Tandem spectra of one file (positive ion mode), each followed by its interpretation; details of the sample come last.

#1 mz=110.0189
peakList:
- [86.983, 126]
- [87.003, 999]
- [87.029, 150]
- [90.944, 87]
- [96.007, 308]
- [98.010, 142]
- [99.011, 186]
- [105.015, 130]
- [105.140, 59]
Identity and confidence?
Probably not a sample metabolite as such: magnesium adduct ion, MgC2H7O2Na+. (p = 0.81). RT 5.1 min.

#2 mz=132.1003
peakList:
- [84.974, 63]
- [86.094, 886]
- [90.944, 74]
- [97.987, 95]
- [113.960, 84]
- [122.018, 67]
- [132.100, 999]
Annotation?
Ion formula probably C6H14NO2+. This scan alone may not settle the call. RT 5.1 min.

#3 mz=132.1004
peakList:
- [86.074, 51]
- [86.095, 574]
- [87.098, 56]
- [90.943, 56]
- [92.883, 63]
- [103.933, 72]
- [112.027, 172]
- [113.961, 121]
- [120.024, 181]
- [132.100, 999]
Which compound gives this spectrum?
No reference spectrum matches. Formula: undetermined. Losses from the precursor: CH2O2 to 86.095. RT 5.2 min.

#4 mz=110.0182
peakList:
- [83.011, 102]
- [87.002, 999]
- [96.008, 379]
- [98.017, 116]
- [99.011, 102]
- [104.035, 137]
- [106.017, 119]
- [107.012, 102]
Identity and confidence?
Probably not a sample metabolite as such: magnesium adduct ion, MgC2H7O2Na+. (p = 0.81). RT 5.2 min.

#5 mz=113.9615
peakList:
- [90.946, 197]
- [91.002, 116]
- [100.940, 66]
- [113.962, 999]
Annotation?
Likely inorganic or metal-containing ion. (p = 0.80). RT 5.2 min.

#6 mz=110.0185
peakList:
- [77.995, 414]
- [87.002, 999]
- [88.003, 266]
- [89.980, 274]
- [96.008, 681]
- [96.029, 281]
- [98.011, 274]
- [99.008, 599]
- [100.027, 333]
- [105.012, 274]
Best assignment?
Probably not a sample metabolite as such: magnesium adduct ion, MgC2H7O2Na+. (p = 0.81). RT 5.3 min.

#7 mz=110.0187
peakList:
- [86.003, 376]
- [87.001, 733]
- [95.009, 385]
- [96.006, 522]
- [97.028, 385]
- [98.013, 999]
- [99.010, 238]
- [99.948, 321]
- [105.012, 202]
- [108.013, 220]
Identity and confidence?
Probably not a sample metabolite as such: magnesium adduct ion, MgC2H7O2Na+. This scan alone may not settle the call. (p = 0.80). RT 5.3 min.

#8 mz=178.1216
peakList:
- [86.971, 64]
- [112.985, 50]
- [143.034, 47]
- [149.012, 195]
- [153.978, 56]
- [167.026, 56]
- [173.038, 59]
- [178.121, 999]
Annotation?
Composition C11H16NO+; not identified further. This scan alone may not settle the call. RT 5.3 min.

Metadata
Instrument: maXis
Sample: run type: blank
Data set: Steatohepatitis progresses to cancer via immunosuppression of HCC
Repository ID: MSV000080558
